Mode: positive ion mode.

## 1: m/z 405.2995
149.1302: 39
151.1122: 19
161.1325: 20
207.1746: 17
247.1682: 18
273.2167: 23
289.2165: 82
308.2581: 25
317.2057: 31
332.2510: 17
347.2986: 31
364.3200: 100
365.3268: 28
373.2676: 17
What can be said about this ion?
Ion formula probably C25H41O4+. Another ion of the same compound would help confirm this. Some main peaks are unassigned, so the spectrum may be mixed. It comes off at 5.1 min.

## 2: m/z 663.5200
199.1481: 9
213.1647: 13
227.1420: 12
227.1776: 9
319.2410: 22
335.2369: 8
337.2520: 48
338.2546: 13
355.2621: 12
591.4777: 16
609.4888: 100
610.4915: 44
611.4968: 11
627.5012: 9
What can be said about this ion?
Likely formula C40H70O7 ([M+H]+, ion C40H71O7+). It comes off at 5.0 min.

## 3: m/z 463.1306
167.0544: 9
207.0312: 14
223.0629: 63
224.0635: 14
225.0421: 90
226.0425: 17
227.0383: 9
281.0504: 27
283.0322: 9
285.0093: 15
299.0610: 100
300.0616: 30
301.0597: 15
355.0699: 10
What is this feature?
Unknown. It comes off at 4.0 min.

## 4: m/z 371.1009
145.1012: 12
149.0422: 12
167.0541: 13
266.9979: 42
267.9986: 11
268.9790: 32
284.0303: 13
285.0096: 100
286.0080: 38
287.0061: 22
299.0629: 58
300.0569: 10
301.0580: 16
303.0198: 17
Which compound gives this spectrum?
Likely siloxane background ion. It comes off at 4.8 min.

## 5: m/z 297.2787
149.1315: 100
151.1445: 12
153.1276: 12
163.1473: 42
167.1404: 13
177.1619: 22
191.1792: 27
205.1967: 9
247.2404: 45 [C18H31+ (loss of CH6O2)]
248.2463: 13
265.2505: 18 [C18H33O+ (loss of CH4O)]
266.9992: 17
281.0495: 11
283.0303: 25
What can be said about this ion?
Likely formula C19H36O2 ([M+H]+, ion C19H37O2+). Class: Fatty Acyls. A better scan would help confirm this. It comes off at 4.4 min.

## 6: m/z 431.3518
147.1155: 74 [C11H15+]
149.1304: 51
161.1308: 85 [C12H17+]
163.1104: 30 [C11H15O+]
163.1468: 43
175.1467: 54 [C13H19+]
177.1256: 30 [C12H17O+]
187.1471: 33 [C14H19+]
189.1626: 40 [C14H21+]
201.1629: 62 [C15H21+]
215.1790: 68 [C16H23+]
339.2688: 36
413.3417: 100
414.3439: 31
Best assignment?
Composition C28H47O3+; not identified further. It comes off at 4.2 min.
Ranked candidates for C28H48O4 [M+H-H2O]+: CCCCOC(=O)CCC(C)C1CCC2C3C(O)CC4CC(O)CCC4(C)C3CCC12C, p=7%; CC(C)COC(=O)CCC(C)C1CCC2C3C(O)CC4CC(O)CCC4(C)C3CCC12C, p=4%; CCCCOC(=O)CCC(C)C1CCC2C3CC(O)C4CC(O)CCC4(C)C3CCC12C (in silico), p=3%; something else, p=86%

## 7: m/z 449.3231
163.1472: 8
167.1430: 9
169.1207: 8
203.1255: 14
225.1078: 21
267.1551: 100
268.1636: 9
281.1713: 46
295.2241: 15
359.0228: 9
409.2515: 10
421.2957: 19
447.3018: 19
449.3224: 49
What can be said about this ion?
No annotation. It comes off at 4.5 min.

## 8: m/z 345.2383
145.1004: 21 [C11H13+]
147.1164: 37 [C11H15+]
149.0963: 11
149.1315: 12
151.1100: 32 [C10H15O+]
157.1006: 14 [C12H13+]
159.1154: 12 [C12H15+]
161.1309: 22 [C12H17+]
173.1312: 20 [C13H17+]
185.0704: 11
187.0862: 18
191.1433: 13
289.2108: 19
345.2392: 100 [precursor]
What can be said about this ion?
Ion formula probably C20H34NaO3+. Another ion of the same compound would help confirm this. It comes off at 3.7 min.

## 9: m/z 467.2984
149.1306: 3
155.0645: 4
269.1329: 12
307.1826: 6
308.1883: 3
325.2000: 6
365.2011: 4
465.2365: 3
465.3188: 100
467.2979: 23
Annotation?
Ion formula probably C24H44NaO7+. A better scan would help confirm this. Some main peaks are unassigned, so the spectrum may be mixed. It comes off at 3.8 min.

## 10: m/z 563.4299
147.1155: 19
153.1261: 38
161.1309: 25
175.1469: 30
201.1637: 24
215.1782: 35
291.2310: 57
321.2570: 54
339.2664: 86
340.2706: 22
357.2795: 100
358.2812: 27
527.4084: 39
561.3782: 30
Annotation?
Likely formula C34H58O6 ([M+H]+, ion C34H59O6+). It comes off at 4.5 min.

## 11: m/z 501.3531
151.1129: 3
161.1315: 3
165.1255: 2
169.1209: 6 [C10H17O2+]
173.1307: 2
187.1321: 8 [C10H19O3+]
221.1114: 2
289.2166: 5
291.2282: 4
325.1947: 3
331.2234: 100 [C19H32NaO3+]
332.2281: 31
499.3575: 8
501.3544: 94 [precursor]
Identity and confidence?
Ion formula probably C29H50NaO5+. Another ion of the same compound would help confirm this. It comes off at 5.3 min.

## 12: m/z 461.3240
147.1189: 1
149.1331: 1
223.0624: 1
225.0425: 2
249.1453: 81 [C13H22NaO3+]
250.1490: 11
251.1501: 1
299.0620: 3
349.1872: 1
458.3581: 1
461.3232: 100 [precursor]
Which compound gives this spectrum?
Likely formula C26H46O5 ([M+Na]+, ion C26H46NaO5+). Another ion of the same compound would help confirm this. It comes off at 4.9 min.

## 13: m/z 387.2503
149.0584: 2 [C9H9O2+]
149.1321: 2
163.1467: 2
167.0566: 2
207.0284: 2
223.0603: 6
225.0412: 12
299.0641: 2
345.2009: 31 [C19H30NaO4+ (loss of C3H6)]
346.2039: 6
349.2333: 3 [C19H34NaO4+ (loss of C3H2)]
350.2424: 2
385.3010: 2
387.2504: 100 [precursor]
Annotation?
Ion formula probably C22H36NaO4+. It comes off at 4.6 min.

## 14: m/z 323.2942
147.1156: 100 [C11H15+]
149.1314: 36
151.1111: 38 [C10H15O+]
151.1473: 16 [C11H19+]
161.1313: 69 [C12H17+]
163.1469: 25
165.1276: 19
175.1474: 35 [C13H19+]
179.1430: 12
189.1630: 23
219.2098: 13 [C16H27+]
245.2253: 55 [C18H29+ (loss of C3H10O2)]
246.2288: 14
263.2361: 31 [C18H31O+ (loss of C3H8O)]
Which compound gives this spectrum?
Tentatively the lipid FA 18:2 ester of isopropanol (C21H38O2, [M+H]+). It comes off at 4.7 min.

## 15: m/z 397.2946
145.1005: 13 [C11H13+]
147.1146: 22
149.0965: 13
149.1313: 33
153.1264: 55 [C10H17O+]
161.1313: 11 [C12H17+]
163.1469: 100
164.1514: 15
173.1322: 86 [C13H17+]
174.1358: 14
191.1424: 30 [C13H19O+]
209.1522: 94 [C13H21O2+]
210.1567: 14
227.1651: 8
What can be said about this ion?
Likely formula C23H40O5 ([M+H]+, ion C23H41O5+). It comes off at 3.9 min.

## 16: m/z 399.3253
147.1154: 74 [C11H15+]
149.1304: 51
159.1156: 32 [C12H15+]
161.1314: 76 [C12H17+]
163.1477: 37
175.1465: 47 [C13H19+]
177.1266: 26 [C12H17O+]
181.1224: 27
189.1629: 31 [C14H21+]
195.1359: 39 [C12H19O2+]
201.1628: 80 [C15H21+]
215.1780: 59 [C16H23+]
357.2795: 100
399.3239: 33 [precursor]
Which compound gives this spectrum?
Ion formula probably C27H43O2+. Class: Steroids and steroid derivatives. It comes off at 3.8 min.

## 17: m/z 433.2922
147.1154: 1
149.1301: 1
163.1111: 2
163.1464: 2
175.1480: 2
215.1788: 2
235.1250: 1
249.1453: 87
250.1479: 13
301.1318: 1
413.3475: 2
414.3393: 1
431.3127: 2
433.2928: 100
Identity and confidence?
Candidate ion formulas, none certain: C24H42NaO5+ (score 0.40, explains 47%). It comes off at 4.3 min.

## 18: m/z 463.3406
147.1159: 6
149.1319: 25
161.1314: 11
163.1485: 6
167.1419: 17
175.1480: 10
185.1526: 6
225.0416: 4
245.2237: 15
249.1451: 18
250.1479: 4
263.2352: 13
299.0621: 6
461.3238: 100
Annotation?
Small ions: 167.1419 C11H19O+, 161.1314 C12H17+, 147.1159 C11H15+. Candidate ion formulas, none certain: C28H47O5+ (score 0.41, explains 55%). It comes off at 5.4 min.

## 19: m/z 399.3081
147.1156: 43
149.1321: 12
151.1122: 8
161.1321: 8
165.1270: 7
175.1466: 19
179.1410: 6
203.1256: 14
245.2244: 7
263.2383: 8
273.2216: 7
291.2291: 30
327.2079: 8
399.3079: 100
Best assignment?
Small ions: 147.1156 C11H15+. It comes off at 3.9 min.

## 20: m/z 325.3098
149.1315: 100
150.1338: 11
153.1261: 36 [C10H17O+]
163.1471: 57
167.1420: 18 [C11H19O+]
177.1630: 47 [C13H21+]
181.1589: 25
191.1795: 28
195.1735: 16 [C13H23O+]
205.1948: 12
209.1900: 12
247.2412: 69 [C18H31+ (loss of C3H10O2)]
265.2519: 35 [C18H33O+ (loss of C3H8O)]
323.3143: 41
Which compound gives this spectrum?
Likely formula C21H40O2 ([M+H]+, ion C21H41O2+). Class: Fatty Acyls. It comes off at 5.1 min.

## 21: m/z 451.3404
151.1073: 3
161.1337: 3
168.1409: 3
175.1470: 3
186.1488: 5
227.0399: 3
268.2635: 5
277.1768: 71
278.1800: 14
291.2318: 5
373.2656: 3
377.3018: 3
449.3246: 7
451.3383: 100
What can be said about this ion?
Ion formula probably C27H47O5+. A better scan would help confirm this. It comes off at 5.0 min.

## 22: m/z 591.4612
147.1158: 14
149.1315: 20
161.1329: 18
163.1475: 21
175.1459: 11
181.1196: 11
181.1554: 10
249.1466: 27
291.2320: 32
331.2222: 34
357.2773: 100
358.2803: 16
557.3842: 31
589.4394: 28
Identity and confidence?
Composition C36H63O6+; not identified further. It comes off at 5.2 min.

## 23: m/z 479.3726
147.1150: 8 [C11H15+]
149.1307: 11
151.1117: 22 [C10H15O+]
153.1255: 13
161.1316: 10 [C12H17+]
165.1271: 13 [C11H17O+]
175.1482: 7
187.1457: 9
193.1570: 23 [C13H21O+]
221.1518: 10 [C14H21O2+]
263.2336: 15
291.2311: 100
292.2352: 29
479.3680: 10 [precursor]
Which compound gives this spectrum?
Ion formula probably C29H51O5+. It comes off at 5.3 min.

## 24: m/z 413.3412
145.1006: 40 [C11H13+]
147.1156: 94 [C11H15+]
149.1310: 50
159.1151: 46 [C12H15+]
161.1314: 79 [C12H17+]
163.1110: 27 [C11H15O+]
163.1469: 40
173.1310: 29 [C13H17+]
175.1469: 53 [C13H19+]
187.1470: 30 [C14H19+]
189.1633: 35 [C14H21+]
201.1630: 100 [C15H21+]
215.1784: 75 [C16H23+]
413.3398: 90 [precursor]
Best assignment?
Ion formula probably C28H45O2+. A better scan would help confirm this. It comes off at 4.2 min.

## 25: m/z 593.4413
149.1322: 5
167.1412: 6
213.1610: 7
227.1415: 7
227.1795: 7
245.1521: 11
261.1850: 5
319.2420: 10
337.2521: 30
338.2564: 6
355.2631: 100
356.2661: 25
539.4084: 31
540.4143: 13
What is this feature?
Likely formula C35H60O7 ([M+H]+, ion C35H61O7+). Some main peaks are unassigned, so the spectrum may be mixed. It comes off at 3.9 min.

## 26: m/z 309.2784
147.1158: 100 [C11H15+]
148.1197: 15
149.1311: 45
151.1097: 33
151.1477: 16 [C11H19+]
161.1314: 70 [C12H17+]
163.1469: 44
165.1265: 15 [C11H17O+]
175.1465: 48
179.1792: 19 [C13H23+]
189.1627: 26
245.2253: 88 [C18H29+ (loss of C2H8O2)]
246.2291: 15
263.2362: 43 [C18H31O+ (loss of C2H6O)]
Annotation?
Tentatively the lipid FA 18:2 ethyl ester (C20H36O2, [M+H]+). It comes off at 4.3 min.

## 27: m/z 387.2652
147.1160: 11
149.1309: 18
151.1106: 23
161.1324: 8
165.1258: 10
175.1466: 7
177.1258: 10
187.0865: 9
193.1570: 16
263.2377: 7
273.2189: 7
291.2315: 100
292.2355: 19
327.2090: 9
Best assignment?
Small ions: 151.1106 C10H15O+, 147.1160 C11H15+. It comes off at 4.9 min.

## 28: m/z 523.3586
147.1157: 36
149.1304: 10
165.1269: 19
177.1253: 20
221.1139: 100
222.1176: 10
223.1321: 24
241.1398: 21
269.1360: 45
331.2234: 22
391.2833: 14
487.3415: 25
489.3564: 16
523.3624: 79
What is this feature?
Small ions: 165.1269 C11H17O+, 147.1157 C11H15+. It comes off at 5.2 min.

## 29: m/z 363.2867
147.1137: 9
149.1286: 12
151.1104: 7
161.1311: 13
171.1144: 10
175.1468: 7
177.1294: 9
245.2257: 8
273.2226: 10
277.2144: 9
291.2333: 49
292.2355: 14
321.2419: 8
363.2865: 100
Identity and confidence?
Composition C21H40NaO3+; not identified further. Another ion of the same compound would help confirm this. It comes off at 4.7 min.

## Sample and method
Acquired on: maXis
Preparation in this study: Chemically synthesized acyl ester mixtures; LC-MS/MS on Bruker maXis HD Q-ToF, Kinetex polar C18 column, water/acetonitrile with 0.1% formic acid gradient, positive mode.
Method: LC-MS/MS, maXis Q-ToF, positive mode
Material: synthetic acyl ester mixture with fatty acid C19:2
Run type: standard
Title: Synthetic mixtures of acyl esters
